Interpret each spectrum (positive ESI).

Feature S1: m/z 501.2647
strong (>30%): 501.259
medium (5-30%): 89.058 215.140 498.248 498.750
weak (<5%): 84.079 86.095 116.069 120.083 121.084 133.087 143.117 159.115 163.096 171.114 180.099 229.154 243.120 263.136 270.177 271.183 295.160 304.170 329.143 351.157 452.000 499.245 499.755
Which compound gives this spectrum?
By mass alone: 163.096 C7H15O4+. No confident formula. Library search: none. RT 215 s.

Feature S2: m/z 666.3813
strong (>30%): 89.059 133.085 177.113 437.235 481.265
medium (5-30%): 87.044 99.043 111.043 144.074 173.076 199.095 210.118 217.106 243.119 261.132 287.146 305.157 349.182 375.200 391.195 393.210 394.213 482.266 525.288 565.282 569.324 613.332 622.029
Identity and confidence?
By mass alone: 89.059 C4H9O2+. No confident formula. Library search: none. RT 236 s.

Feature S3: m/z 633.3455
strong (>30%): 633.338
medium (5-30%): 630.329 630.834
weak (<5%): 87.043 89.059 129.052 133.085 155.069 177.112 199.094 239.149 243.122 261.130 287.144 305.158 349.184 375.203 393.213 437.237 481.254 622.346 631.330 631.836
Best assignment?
By mass alone: 133.085 C6H13O3+, 89.059 C4H9O2+, 87.043 C4H7O2+. No confident formula. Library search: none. RT 232 s.

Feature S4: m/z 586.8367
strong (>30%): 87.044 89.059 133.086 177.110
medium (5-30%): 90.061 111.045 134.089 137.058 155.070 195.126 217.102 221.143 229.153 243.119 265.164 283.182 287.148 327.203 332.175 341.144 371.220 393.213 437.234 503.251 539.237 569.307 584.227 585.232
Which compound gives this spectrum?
By mass alone: 155.070 C8H11O3+, 133.086 C6H13O3+, 89.059 C4H9O2+, 87.044 C4H7O2+. No confident formula. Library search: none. RT 228 s.

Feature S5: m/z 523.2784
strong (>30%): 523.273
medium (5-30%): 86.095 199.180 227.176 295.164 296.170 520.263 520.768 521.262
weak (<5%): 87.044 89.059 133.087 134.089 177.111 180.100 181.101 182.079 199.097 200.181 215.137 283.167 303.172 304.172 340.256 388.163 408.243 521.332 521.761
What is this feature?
By mass alone: 89.059 C4H9O2+, 87.044 C4H7O2+. No confident formula. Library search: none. RT 219 s.

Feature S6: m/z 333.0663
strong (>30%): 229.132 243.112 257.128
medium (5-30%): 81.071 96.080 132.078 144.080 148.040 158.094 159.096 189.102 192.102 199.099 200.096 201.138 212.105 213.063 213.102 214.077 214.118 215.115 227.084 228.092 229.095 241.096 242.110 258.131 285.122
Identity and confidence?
The ion is C12H14N4NaO4S+. This ion alone may not settle the call. Much of the strong signal is not assigned to this ion. RT 233 s.

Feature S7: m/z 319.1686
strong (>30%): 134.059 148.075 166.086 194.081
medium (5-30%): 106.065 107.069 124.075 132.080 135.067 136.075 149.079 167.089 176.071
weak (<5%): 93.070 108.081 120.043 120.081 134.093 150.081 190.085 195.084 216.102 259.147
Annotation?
Ion C17H23N2O4+, likely [M+H]+ of C17H22N2O4; structure open. RT 229 s.
Assigned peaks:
- 194.081 C10H12NO3+ loss of C7H11NO
- 176.071 C10H10NO2+ loss of C7H13NO2
- 166.086 C9H12NO2+ loss of C8H11NO2
- 148.075 C9H10NO+ loss of C8H13NO3
- 136.075 C8H10NO+ loss of C9H13NO3
- 134.059 C8H8NO+ loss of C9H15NO3
- 132.080 C9H10N+ loss of C8H13NO4
- 124.075 C7H10NO+ loss of C10H13NO3
- 106.065 C7H8N+

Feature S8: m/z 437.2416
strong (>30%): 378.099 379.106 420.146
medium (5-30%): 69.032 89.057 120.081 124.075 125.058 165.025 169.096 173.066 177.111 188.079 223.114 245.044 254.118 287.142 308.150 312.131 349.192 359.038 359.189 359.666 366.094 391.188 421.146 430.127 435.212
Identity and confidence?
By mass alone: 169.096 C8H13N2O2+, 124.075 C7H10NO+. No confident formula. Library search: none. RT 222 s.

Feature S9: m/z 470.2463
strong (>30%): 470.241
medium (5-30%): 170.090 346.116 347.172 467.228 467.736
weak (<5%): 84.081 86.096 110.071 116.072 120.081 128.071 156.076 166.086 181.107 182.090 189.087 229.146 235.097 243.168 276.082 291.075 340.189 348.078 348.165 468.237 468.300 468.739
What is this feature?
By mass alone: 166.086 C9H12NO2+, 156.076 C6H10N3O2+, 120.081 C8H10N+, 110.071 C5H8N3+, 86.096 C5H12N+. No confident formula. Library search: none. RT 225 s.

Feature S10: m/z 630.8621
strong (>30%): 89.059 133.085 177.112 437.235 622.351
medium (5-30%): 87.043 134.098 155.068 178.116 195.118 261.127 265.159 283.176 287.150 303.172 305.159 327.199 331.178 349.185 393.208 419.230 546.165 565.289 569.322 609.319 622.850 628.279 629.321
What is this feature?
By mass alone: 133.085 C6H13O3+, 87.043 C4H7O2+. No confident formula. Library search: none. RT 230 s.

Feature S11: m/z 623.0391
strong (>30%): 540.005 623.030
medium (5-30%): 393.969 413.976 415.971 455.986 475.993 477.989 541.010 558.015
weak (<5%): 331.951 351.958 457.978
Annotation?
Likely inorganic or metal-containing ion. This scan alone may not settle the call. RT 221 s.

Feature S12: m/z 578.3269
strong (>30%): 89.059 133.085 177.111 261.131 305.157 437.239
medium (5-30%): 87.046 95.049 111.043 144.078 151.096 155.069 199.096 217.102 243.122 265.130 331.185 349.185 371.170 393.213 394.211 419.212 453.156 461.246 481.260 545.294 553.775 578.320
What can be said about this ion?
By mass alone: 155.069 C8H11O3+, 133.085 C6H13O3+, 111.043 C6H7O2+, 95.049 C6H7O+, 89.059 C4H9O2+. No confident formula. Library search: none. RT 226 s.

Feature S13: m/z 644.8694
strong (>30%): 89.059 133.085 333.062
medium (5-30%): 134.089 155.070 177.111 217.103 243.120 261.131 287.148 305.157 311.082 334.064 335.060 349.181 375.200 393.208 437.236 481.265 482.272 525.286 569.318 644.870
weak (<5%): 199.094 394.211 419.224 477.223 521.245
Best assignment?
By mass alone: 155.070 C8H11O3+, 89.059 C4H9O2+. No confident formula. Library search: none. RT 233 s.

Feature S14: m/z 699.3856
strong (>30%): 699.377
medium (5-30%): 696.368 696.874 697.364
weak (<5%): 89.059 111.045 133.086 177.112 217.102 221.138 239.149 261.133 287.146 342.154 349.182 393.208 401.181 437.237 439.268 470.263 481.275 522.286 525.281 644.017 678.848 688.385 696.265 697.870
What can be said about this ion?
By mass alone: 133.086 C6H13O3+, 89.059 C4H9O2+. No confident formula. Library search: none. RT 234 s.

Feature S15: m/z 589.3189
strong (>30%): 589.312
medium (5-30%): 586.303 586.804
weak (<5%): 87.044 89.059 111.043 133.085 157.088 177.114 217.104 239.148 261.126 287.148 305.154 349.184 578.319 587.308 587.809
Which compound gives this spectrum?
By mass alone: 133.085 C6H13O3+, 89.059 C4H9O2+. No confident formula. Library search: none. RT 226 s.

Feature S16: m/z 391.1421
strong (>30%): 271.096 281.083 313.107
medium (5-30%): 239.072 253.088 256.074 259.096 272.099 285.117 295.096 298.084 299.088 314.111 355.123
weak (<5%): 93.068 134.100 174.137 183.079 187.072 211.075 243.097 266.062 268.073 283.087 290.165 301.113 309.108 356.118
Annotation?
Tentative composition C20H23O8+. This ion alone may not settle the call. RT 232 s.

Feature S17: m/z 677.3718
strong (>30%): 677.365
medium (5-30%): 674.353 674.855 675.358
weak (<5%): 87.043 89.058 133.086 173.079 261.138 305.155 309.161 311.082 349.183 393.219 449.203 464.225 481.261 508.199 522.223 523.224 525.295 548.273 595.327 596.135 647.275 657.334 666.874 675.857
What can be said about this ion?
By mass alone: 133.086 C6H13O3+, 87.043 C4H7O2+. No confident formula. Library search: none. RT 232 s.

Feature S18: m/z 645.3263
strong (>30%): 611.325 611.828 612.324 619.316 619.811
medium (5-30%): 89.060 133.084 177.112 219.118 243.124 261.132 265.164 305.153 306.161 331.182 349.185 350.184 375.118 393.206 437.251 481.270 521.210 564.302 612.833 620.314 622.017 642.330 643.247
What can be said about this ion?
Tentative composition C26H45N8O11+. This spectrum alone may not be enough to confirm it. RT 230 s.

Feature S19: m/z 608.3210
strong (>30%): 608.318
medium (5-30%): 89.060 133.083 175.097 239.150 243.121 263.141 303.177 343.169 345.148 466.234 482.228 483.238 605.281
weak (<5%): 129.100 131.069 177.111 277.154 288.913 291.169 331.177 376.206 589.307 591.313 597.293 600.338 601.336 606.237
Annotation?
Ion C33H43N4O7+, likely [M+H]+ of C33H42N4O7; structure open. The selected precursor is its M+1 isotope peak. RT 227 s.

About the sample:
Source: Homo sapiens
Instrument: maXis
Preparation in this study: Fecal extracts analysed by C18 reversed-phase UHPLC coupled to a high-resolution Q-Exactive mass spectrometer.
Sample: clinical group: Crohn's disease; material: feces
Title: IBD Severity Part 2 Human Samples
MassIVE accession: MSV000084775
